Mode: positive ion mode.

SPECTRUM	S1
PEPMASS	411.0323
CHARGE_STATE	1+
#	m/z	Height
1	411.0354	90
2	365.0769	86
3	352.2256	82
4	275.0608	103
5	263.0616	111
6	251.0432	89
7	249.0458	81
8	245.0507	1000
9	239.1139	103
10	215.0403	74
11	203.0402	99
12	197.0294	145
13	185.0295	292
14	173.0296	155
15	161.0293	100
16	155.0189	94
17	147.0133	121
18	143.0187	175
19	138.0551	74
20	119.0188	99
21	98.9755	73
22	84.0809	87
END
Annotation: By mass alone: 138.0551 C7H8NO2+, 84.0809 C5H10N+. RT 1.3 min.

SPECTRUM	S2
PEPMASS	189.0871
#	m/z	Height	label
1	189.0870	131	C7H13N2O4+ precursor
2	130.0499	162	C5H8NO3+ (loss of C2H5NO)
3	102.0550	1000	C4H8NO2+ (loss of C3H5NO2)
4	86.0965	206	C5H12N+
5	84.0445	69	C4H6NO+
END
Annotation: Ion C7H13N2O4+, likely [M+H]+ of C7H12N2O4; structure open. Likely class: Carboxylic acids and derivatives. RT 2.2 min.

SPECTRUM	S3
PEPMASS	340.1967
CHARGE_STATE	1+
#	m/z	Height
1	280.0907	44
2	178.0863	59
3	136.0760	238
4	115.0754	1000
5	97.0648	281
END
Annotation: Tentative formulas, best first: C14H30NO8+ (79% of fragment height). If C14H30NO8+: fragments: 178.0863 C10H12NO2+, 115.0754 C6H11O2+, 97.0648 C6H9O+. RT 3.6 min.

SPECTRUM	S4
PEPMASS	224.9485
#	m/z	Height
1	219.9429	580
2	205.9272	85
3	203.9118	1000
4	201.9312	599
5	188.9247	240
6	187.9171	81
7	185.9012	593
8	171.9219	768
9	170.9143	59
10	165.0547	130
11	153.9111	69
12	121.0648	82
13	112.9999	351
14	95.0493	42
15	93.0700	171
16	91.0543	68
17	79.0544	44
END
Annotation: Likely inorganic or metal-containing ion. RT 5.4 min.

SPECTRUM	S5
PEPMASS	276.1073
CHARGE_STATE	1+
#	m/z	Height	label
1	186.0760	92	C8H12NO4+ (loss of C3H6O3)
2	168.0657	164	C8H10NO3+
3	144.0656	195	C6H10NO3+
4	138.0550	1000	C7H8NO2+
5	126.0550	192	C6H8NO2+
6	98.0600	86	C5H8NO+
7	96.0444	119	C5H6NO+
8	84.0446	79	C4H6NO+
END
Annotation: [M+H-H2O]+ of C11H19NO8; probably N-Acetylmuramic Acid, CC(=O)NC1C(O)OC(CO)C(O)C1OC(C)C(=O)O or a near isomer. Likely class: Organooxygen compounds. RT 5.9 min.
Structure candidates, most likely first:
  N-Acetylmuramic Acid, CC(=O)NC1C(O)OC(CO)C(O)C1OC(C)C(=O)O as [M+H-H2O]+: 0.39
  CC(O)=NC1C2OCC(O2)C(O)C1OC(C)C(=O)O as [M+H]+: 0.13
  something else: 0.48

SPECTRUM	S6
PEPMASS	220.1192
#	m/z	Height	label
1	220.1190	525	C10H14N5O+ precursor
2	192.0660	92
3	191.9716	95
4	167.9713	51
5	165.9924	62
6	163.9767	43
7	149.9610	108
8	145.9661	73
9	136.0619	1000	C5H6N5+ (loss of C5H8O)
10	125.9609	93
11	108.9580	48
12	107.9502	53
13	90.9478	96
14	84.0444	93	C4H6NO+
15	72.9375	79
END
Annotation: [M+H]+ of C10H13N5O; probably Zeatin, CC(=CCNc1nc[nH]c2ncnc1-2)CO or a near isomer. RT 6.0 min.
Structure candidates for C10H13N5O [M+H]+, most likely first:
  Zeatin, CC(=CCNc1nc[nH]c2ncnc1-2)CO: 0.36
  CC(C)CC(=O)Nc1ncnc2[nH]cnc12 (in silico): 0.05
  CC(=O)CC(C)n1cnc2c(N)ncnc21 (in silico): 0.04
  something else: 0.55

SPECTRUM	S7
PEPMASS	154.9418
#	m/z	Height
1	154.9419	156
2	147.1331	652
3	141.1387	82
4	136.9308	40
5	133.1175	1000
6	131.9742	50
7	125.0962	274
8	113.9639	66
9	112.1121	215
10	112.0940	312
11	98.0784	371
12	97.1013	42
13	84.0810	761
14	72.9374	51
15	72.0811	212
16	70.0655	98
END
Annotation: Unassigned. RT 7.2 min.

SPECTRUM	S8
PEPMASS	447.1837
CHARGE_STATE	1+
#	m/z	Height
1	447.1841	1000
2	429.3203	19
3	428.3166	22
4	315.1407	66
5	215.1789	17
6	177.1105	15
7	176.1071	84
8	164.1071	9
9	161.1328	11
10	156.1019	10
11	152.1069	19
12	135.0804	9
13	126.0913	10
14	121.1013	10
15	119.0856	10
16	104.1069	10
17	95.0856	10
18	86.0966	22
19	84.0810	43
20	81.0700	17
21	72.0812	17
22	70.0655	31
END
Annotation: Losses from the precursor: C5H8O4 to 315.1407. By mass alone: 164.1071 C10H14NO+, 161.1328 C12H17+, 156.1019 C8H14NO2+, 152.1069 C9H14NO+, 135.0804 C9H11O+, 126.0913 C7H12NO+, 121.1013 C9H13+, 119.0856 C9H11+, 104.1069 C5H14NO+, 95.0856 C7H11+, 86.0966 C5H12N+, 84.0810 C5H10N+, 81.0700 C6H9+, 72.0812 C4H10N+, 70.0655 C4H8N+. Possible markers: 86.0966 (leucine or isoleucine immonium), 84.0810 (lysine or pipecolate immonium), 70.0655 (proline immonium). RT 8.3 min.

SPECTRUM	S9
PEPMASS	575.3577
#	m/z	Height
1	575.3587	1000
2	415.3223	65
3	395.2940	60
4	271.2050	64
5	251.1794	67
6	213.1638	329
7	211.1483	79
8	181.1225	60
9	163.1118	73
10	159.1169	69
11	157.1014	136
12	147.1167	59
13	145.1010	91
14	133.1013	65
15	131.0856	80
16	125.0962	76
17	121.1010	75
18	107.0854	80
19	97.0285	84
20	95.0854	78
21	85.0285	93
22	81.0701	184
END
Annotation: Losses from the precursor: C6H12O6 to 395.2940. By mass alone: 163.1118 C11H15O+, 159.1169 C12H15+, 157.1014 C12H13+, 147.1167 C11H15+, 145.1010 C11H13+, 133.1013 C10H13+, 131.0856 C10H11+, 125.0962 C8H13O+, 121.1010 C9H13+, 107.0854 C8H11+, 97.0285 C5H5O2+, 95.0854 C7H11+, 85.0285 C4H5O2+, 81.0701 C6H9+. RT 8.7 min.

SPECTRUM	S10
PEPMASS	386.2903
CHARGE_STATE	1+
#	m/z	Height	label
1	386.2909	773	C21H40NO5+ precursor
2	368.2802	323	C21H38NO4+ (loss of H2O)
3	354.2640	129	C20H36NO4+ (loss of CH4O)
4	336.2532	117	C20H34NO3+ (loss of CH6O2)
5	326.2325	125	C18H32NO4+ (loss of C3H8O)
6	291.1953	150	C18H27O3+ (loss of C3H13NO2)
7	244.1544	162	C12H22NO4+
8	242.1751	82	C13H24NO3+
9	226.1437	157	C12H20NO3+
10	208.1335	150	C12H18NO2+
11	198.1488	176	C11H20NO2+
12	156.1385	130	C9H18NO+
13	142.1227	1000	C8H16NO+
14	128.1070	212	C7H14NO+
15	124.1120	92	C8H14N+
16	111.0805	168	C7H11O+
17	109.1012	138	C8H13+
18	95.0855	691	C7H11+
19	93.0699	214	C7H9+
20	81.0701	172	C6H9+
21	79.0544	78	C6H7+
22	72.0447	95	C3H6NO+
END
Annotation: Ion C21H40NO5+, likely [M+H]+ of C21H39NO5; structure open. A better scan would help confirm this. RT 9.0 min.

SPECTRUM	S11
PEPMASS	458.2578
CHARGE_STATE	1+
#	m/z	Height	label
1	447.3459	204
2	275.2007	164	C18H27O2+
3	214.1440	1000	C11H20NO3+
4	196.1335	351	C11H18NO2+
5	148.0605	772
6	147.1380	432	C8H19O2+
7	145.0495	224	C6H9O4+
8	133.0494	157	C5H9O4+
9	130.0499	902
10	127.0389	197	C6H7O3+
11	115.0392	238	C5H7O3+
12	111.0806	155	C7H11O+
13	102.0550	279
14	98.0601	696
15	97.0285	436	C5H5O2+
16	93.0700	208	C7H9+
17	87.0442	240	C4H7O2+
18	86.0602	234
19	85.0286	520	C4H5O2+
20	84.0809	148
21	84.0446	863
22	73.0287	370	C3H5O2+
END
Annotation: Tentative composition C19H40NO11+. A better scan would help confirm this. RT 9.0 min.

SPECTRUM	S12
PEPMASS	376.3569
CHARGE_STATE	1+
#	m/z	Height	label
1	376.3579	1000	C25H46NO+ precursor
2	330.2437	15
3	284.2943	93	C18H38NO+ (loss of C7H8)
4	268.2992	36	C18H38N+
5	256.2633	25	C16H34NO+
6	240.2685	70	C16H34N+
7	211.2057	26	C14H27O+
8	180.1387	15	C11H18NO+
9	163.0752	34
10	162.1278	31	C11H16N+
11	135.0805	159	C9H11O+
12	119.0855	379	C9H11+
13	117.0698	142	C9H9+
14	115.0544	16	C9H7+
15	95.0856	20	C7H11+
16	93.0699	27	C7H9+
17	91.0542	328	C7H7+
18	83.0857	17	C6H11+
19	81.0700	18	C6H9+
20	72.0811	27	C4H10N+
END
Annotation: Tentative composition C25H46NO+. Likely class: Benzene and substituted derivatives. A better scan would help confirm this. RT 10.2 min.

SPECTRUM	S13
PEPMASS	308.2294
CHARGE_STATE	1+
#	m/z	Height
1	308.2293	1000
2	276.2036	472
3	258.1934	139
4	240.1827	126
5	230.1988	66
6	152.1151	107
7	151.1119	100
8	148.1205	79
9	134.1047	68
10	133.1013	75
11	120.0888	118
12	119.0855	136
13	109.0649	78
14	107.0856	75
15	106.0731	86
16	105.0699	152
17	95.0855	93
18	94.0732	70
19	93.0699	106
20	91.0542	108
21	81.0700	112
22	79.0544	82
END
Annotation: Tentative composition C19H31O3+. The selected precursor is its M+1 isotope peak. RT 10.4 min.

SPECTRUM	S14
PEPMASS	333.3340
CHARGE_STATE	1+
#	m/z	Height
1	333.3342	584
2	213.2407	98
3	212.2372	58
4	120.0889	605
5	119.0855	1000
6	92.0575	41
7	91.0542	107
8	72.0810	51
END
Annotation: Composition C23H42N+; not identified further. The selected precursor is its M+1 isotope peak. RT 10.5 min.

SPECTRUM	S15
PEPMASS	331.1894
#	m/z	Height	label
1	331.1877	805	C18H28NaO4+ precursor
2	239.2562	96
3	238.2527	183
4	212.2372	86
5	120.0888	68
6	119.0855	375	C9H11+
7	118.0731	235
8	117.0698	1000	C9H9+
9	115.0544	45	C9H7+
10	106.0863	52
11	97.0284	43	C5H5O2+
12	92.0575	154
13	91.0542	939	C7H7+
14	88.0757	83
15	85.0648	73	C5H9O+
16	84.0810	43
17	70.0654	54
END
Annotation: Ion C18H28NaO4+, likely [M+Na]+ of C18H28O4; structure open. RT 10.5 min.

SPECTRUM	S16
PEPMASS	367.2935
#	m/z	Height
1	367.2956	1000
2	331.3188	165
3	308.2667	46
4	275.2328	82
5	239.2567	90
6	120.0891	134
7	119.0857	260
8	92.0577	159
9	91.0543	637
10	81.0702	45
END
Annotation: By mass alone: 119.0857 C9H11+, 91.0543 C7H7+, 81.0702 C6H9+. Possible markers: 91.0543 (benzyl or tropylium). RT 10.6 min.

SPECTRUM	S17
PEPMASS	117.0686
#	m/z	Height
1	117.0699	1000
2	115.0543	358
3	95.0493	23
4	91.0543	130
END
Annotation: Tentative composition C9H9+. RT 10.7 min.

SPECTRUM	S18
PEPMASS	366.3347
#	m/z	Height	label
1	366.3381	216	C23H44NO2+ precursor
2	330.3153	257	C23H40N+ (loss of 2 H2O)
3	307.2628	236	C20H35O2+ (loss of C3H9N)
4	274.2295	126
5	240.2688	67	C16H34N+
6	238.2530	187	C16H32N+
7	153.0281	45
8	119.0856	322	C9H11+
9	117.0698	41	C9H9+
10	109.1013	54	C8H13+
11	95.0856	124	C7H11+
12	91.0543	1000	C7H7+
13	81.0701	132	C6H9+
END
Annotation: Tentatively the lipid FA 18:2 ester of choline (C23H44NO2, [M]+). RT 10.7 min.

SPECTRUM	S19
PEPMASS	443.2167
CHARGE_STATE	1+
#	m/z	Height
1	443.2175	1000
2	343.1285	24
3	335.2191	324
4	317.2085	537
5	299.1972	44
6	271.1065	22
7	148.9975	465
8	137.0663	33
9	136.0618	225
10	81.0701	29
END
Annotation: By mass alone: 136.0618 C5H6N5+, 81.0701 C6H9+. Possible markers: 136.0618 (protonated adenine). RT 10.9 min.

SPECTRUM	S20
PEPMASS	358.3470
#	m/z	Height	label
1	358.3469	432	C25H44N+ precursor
2	238.2529	100	C16H32N+
3	119.0856	1000	C9H11+
4	117.0698	51	C9H9+
5	91.0542	104	C7H7+
END
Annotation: Tentative composition C25H44N+. A better scan would help confirm this. RT 10.9 min.

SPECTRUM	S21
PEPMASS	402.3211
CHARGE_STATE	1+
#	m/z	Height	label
1	361.1987	147
2	358.1950	126
3	310.3112	166	C20H40NO+ (loss of C2H4O4)
4	283.8365	81
5	258.9894	87
6	228.0383	77
7	173.1175	113	C9H17O3+
8	151.0741	85
9	145.1002	77	C11H13+
10	125.0953	93	C8H13O+
11	121.1006	100	C9H13+
12	119.0854	151	C9H11+
13	113.0598	78	C6H9O2+
14	109.1014	85	C8H13+
15	109.0649	95	C7H9O+
16	107.0856	100	C8H11+
17	105.0700	107	C8H9+
18	97.0648	119	C6H9O+
19	95.0855	154	C7H11+
20	91.0543	1000	C7H7+
21	83.0858	106	C6H11+
22	81.0700	324	C6H9+
END
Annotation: Tentative composition C22H44NO5+. RT 10.9 min.
Structure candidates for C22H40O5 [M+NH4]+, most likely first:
  17,20-dimethyl Prostaglandin F1-alpha, CCCCC(C)CC(O)C=CC1C(O)CC(O)C1CCCCCCC(=O)O: 0.10
  CCCCC(C)(O)CC=CC1C(O)CC(O)C1CCCCCCC(=O)CO: 0.04
  something else: 0.86

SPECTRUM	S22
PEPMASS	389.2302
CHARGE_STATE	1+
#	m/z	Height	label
1	389.2299	1000	C21H34NaO5+ precursor
2	289.1795	34	C18H25O3+
3	269.3036	36
4	268.2997	66
5	137.0958	39	C9H13O+
6	135.0803	34	C9H11O+
7	133.1009	33	C10H13+
8	125.0963	41	C8H13O+
9	120.0888	120
10	119.0855	831	C9H11+
11	117.0695	46	C9H9+
12	107.0854	48	C8H11+
13	105.0697	38	C8H9+
14	97.1011	40	C7H13+
15	95.0855	51	C7H11+
16	93.0699	75	C7H9+
17	91.0542	135	C7H7+
18	81.0700	51	C6H9+
19	79.0543	43	C6H7+
END
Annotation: Tentative composition C21H34NaO5+. RT 11.5 min.
Structure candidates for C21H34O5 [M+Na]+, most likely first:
  CC12CCC(O)CC1CCC1C2C(O)CC2(C)C1CCC2(O)C(=O)CO: 0.10
  something else: 0.90

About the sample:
Organism: Solanum lycopersicum
Mass spectrometer: Q Exactive
Study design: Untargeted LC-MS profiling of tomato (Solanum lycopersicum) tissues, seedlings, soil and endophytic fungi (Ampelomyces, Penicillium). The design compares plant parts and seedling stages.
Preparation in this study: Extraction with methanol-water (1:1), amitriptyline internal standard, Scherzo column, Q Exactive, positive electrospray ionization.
Sample metadata: method: Scherzo column, positive ESI, Q Exactive; material: Seedling; extract: methanol-water (1:1); time: 1 days post planting
Data set: Tomato Endophyte Positive Mode
